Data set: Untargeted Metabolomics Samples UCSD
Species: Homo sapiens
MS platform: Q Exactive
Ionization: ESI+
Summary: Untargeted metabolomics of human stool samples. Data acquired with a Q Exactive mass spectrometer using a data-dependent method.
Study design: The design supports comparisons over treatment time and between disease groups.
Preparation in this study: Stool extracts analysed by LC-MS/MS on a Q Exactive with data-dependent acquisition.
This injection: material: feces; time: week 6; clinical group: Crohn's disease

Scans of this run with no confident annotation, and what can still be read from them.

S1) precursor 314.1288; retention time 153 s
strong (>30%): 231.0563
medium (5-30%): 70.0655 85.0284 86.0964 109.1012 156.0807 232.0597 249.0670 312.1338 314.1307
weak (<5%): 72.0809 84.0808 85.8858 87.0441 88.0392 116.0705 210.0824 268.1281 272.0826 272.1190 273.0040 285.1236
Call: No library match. Formula: undetermined. Fragments with one fitting formula: 156.0807 C11H10N+, 109.1012 C8H13+, 86.0964 C5H12N+, 85.0284 C4H5O2+, 70.0655 C4H8N+.

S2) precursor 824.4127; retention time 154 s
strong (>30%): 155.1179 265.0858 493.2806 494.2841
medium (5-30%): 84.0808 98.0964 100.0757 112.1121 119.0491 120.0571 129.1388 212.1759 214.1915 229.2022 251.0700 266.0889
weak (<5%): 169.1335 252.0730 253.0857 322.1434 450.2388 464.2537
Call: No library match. Formula: undetermined. Fragments with one fitting formula: 155.1179 C8H15N2O+, 129.1388 C7H17N2+, 112.1121 C7H14N+, 100.0757 C5H10NO+, 98.0964 C6H12N+, 84.0808 C5H10N+.

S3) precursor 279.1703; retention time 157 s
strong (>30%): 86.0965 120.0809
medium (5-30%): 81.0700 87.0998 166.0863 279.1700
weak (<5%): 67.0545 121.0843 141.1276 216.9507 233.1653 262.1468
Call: [M+H]+ of C15H22N2O3; a weak lead is H-Leu-Phe-OH, CC(C)CC(N)C(=O)NC(Cc1ccccc1)C(=O)O or something close to it. Class: Carboxylic acids and derivatives.
Possible structures for C15H22N2O3 [M+H]+ (probability): H-Leu-Phe-OH, CC(C)CC(N)C(=O)NC(Cc1ccccc1)C(=O)O, p=51%; H-Ile-Phe, CCC(C)C(N)C(=O)NC(Cc1ccccc1)C(=O)O, p=6%; something else, p=43%
Annotated peaks: 81.0700: C6H9+; 86.0965: C5H12N+; 120.0809: C8H10N+; 166.0863: C9H12NO2+; 279.1700: C15H23N2O3+ (precursor)

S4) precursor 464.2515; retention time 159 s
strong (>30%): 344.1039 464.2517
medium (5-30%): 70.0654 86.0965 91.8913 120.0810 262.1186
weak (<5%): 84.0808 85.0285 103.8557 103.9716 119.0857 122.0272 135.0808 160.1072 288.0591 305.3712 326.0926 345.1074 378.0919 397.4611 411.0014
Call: The ion is C25H35N3NaO4+. Another ion of the same compound would help confirm this.

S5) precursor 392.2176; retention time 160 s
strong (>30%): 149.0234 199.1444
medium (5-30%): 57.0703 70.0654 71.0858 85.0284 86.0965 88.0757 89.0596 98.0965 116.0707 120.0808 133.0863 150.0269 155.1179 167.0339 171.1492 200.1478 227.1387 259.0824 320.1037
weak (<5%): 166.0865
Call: Tentative composition C20H30N3O5+.
Annotated peaks: 57.0703: C4H9+; 70.0654: C4H8N+; 71.0858: C5H11+; 85.0284: C4H5O2+; 86.0965: C5H12N+; 88.0757: C4H10NO+; 98.0965: C6H12N+; 116.0707: C5H10NO2+; 120.0808: C8H10N+; 149.0234: C8H5O3+; 155.1179: C8H15N2O+; 166.0865: C9H12NO2+; 167.0339: C8H7O4+; 171.1492: C9H19N2O+; 199.1444: C10H19N2O2+; 227.1387: C11H19N2O3+

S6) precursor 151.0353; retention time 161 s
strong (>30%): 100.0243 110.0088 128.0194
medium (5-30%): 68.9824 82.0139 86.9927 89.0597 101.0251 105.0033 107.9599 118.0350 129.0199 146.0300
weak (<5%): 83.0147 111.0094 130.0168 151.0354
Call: Reads as magnesium adduct ion (MgC5H7N2O2+).

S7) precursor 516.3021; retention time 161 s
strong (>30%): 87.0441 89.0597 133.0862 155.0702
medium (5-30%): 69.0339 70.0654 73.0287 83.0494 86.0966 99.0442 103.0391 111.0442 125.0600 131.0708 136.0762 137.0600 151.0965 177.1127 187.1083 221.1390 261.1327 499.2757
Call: Tentative composition C22H46NO12+.
Annotated peaks: 69.0339: C4H5O+; 73.0287: C3H5O2+; 83.0494: C5H7O+; 87.0441: C4H7O2+; 89.0597: C4H9O2+; 99.0442: C5H7O2+; 103.0391: C4H7O3+; 111.0442: C6H7O2+; 125.0600: C7H9O2+; 131.0708: C6H11O3+; 133.0862: C6H13O3+; 137.0600: C8H9O2+; 151.0965: C6H15O4+; 155.0702: C8H11O3+; 177.1127: C8H17O4+; 221.1390: C10H21O5+; 261.1327: C12H21O6+; 499.2757: C22H43O12+ (loss of NH3)

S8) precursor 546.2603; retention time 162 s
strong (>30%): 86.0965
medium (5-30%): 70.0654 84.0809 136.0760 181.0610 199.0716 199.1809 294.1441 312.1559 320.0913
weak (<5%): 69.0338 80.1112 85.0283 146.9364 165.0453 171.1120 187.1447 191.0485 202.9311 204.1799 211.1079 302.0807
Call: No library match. Ranked ion formulas (unconfirmed): C26H41N3NaO6S+ 0.16. Fragments with one fitting formula: 136.0760 C8H10NO+, 86.0965 C5H12N+, 84.0809 C5H10N+, 70.0654 C4H8N+. Commonly read as 86.0965 (leucine or isoleucine immonium), though other structures fit.

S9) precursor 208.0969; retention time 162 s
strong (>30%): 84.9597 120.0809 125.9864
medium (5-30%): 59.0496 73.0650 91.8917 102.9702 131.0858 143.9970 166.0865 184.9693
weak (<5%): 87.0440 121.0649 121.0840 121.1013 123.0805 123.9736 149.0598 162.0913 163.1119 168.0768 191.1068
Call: [M+H]+ of C11H13NO3, probably N-acetylphenylalanine, CC(=O)NC(Cc1ccccc1)C(=O)O. Some main peaks are unassigned, so the spectrum may be mixed.

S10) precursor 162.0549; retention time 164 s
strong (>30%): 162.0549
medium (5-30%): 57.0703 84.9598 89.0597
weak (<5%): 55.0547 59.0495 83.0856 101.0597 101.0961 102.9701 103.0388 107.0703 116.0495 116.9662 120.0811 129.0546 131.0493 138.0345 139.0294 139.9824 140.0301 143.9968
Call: The ion is C9H8NO2+. A better scan would help confirm this.

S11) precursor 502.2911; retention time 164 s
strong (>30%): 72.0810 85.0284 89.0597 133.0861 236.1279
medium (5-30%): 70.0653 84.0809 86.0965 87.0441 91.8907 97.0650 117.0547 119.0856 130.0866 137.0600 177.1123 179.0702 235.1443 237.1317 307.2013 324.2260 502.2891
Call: Tentative composition C27H40N3O6+.
Annotated peaks: 70.0653: C4H8N+; 72.0810: C4H10N+; 84.0809: C5H10N+; 85.0284: C4H5O2+; 86.0965: C5H12N+; 87.0441: C4H7O2+; 97.0650: C6H9O+; 117.0547: C5H9O3+; 119.0856: C9H11+; 130.0866: C6H12NO2+; 137.0600: C8H9O2+; 179.0702: C10H11O3+; 235.1443: C13H19N2O2+; 236.1279: C13H18NO3+; 307.2013: C17H27N2O3+; 502.2891: C27H40N3O6+ (precursor)

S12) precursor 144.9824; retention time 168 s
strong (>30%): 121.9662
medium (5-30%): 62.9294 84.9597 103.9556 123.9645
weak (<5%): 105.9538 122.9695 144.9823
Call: Reads as inorganic or metal-containing ion.

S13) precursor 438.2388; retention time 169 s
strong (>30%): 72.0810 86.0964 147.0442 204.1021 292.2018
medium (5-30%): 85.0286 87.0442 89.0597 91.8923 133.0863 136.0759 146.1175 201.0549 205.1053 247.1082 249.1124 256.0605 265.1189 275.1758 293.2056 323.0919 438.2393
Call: Likely Dicoumaroyl Spermidine, O=C(C=Cc1ccc(O)cc1)NCCCCNCCCNC(=O)C=Cc1ccc(O)cc1 or a close isomer (C25H31N3O4, [M+H]+).
Possible structures for C25H31N3O4 [M+H]+ (probability): Dicoumaroyl Spermidine, O=C(C=Cc1ccc(O)cc1)NCCCCNCCCNC(=O)C=Cc1ccc(O)cc1, p=40%; O=C1CC(c2ccc(O)cc2)NCCCN(C(=O)C=Cc2ccc(O)cc2)CCCCN1, p=10%; something else, p=50%
Annotated peaks: 72.0810: C4H10N+; 85.0286: C4H5O2+; 86.0964: C5H12N+; 87.0442: C4H7O2+; 136.0759: C8H10NO+; 146.1175: C7H16NO2+; 147.0442: C9H7O2+; 201.0549: C12H9O3+; 204.1021: C12H14NO2+; 247.1082: C13H15N2O3+; 249.1124: C14H17O4+; 256.0605: C14H10NO4+; 265.1189: C13H17N2O4+; 275.1758: C16H23N2O2+; 292.2018: C16H26N3O2+; 438.2393: C25H32N3O4+ (precursor)

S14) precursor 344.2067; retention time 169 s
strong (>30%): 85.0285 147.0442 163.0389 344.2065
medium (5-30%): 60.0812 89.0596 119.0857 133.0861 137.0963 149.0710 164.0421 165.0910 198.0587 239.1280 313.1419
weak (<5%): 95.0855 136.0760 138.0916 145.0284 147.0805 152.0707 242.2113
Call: Tentative composition C17H30NO6+.
Annotated peaks: 60.0812: C3H10N+; 85.0285: C4H5O2+; 89.0596: C4H9O2+; 95.0855: C7H11+; 119.0857: C9H11+; 133.0861: C6H13O3+; 136.0760: C8H10NO+; 137.0963: C9H13O+; 145.0284: C9H5O2+; 147.0442: C9H7O2+; 147.0805: C10H11O+; 152.0707: C8H10NO2+; 163.0389: C9H7O3+; 165.0910: C10H13O2+; 239.1280: C13H19O4+; 242.2113: C14H28NO2+; 344.2065: C17H30NO6+ (precursor)

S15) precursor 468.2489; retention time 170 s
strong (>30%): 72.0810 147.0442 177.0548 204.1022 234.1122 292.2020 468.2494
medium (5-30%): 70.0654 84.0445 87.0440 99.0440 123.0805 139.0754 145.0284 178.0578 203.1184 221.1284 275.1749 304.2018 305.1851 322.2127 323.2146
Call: [M+H]+ of C26H33N3O5; a weak lead is COc1cc(C=CC(=O)NCCCCNCCCNC(=O)C=Cc2ccc(O)cc2)ccc1O or something close to it.
Possible structures for C26H33N3O5 [M+H]+ (probability): COc1cc(C=CC(=O)NCCCCNCCCNC(=O)C=Cc2ccc(O)cc2)ccc1O, p=4%; COc1cc(C=CC(=O)NCCCN(CCCCN)C(=O)C=Cc2ccc(O)cc2)ccc1O, p=4%; COc1cc(C=CC(=O)NCCCNCCCCNC(=O)C=Cc2ccc(O)cc2)ccc1O, p=3%; COc1cc(C=CC(=O)N(CCCCN)CCCNC(=O)C=Cc2ccc(O)cc2)ccc1O, p=3%; something else, p=86%
Annotated peaks: 70.0654: C4H8N+; 72.0810: C4H10N+; 84.0445: C4H6NO+; 87.0440: C4H7O2+; 99.0440: C5H7O2+; 123.0805: C8H11O+; 139.0754: C8H11O2+; 145.0284: C9H5O2+; 147.0442: C9H7O2+; 177.0548: C10H9O3+; 203.1184: C12H15N2O+; 204.1022: C12H14NO2+; 221.1284: C12H17N2O2+; 234.1122: C13H16NO3+; 275.1749: C16H23N2O2+; 292.2020: C16H26N3O2+; 304.2018: C17H26N3O2+; 322.2127: C17H28N3O3+; 468.2494: C26H34N3O5+ (precursor)
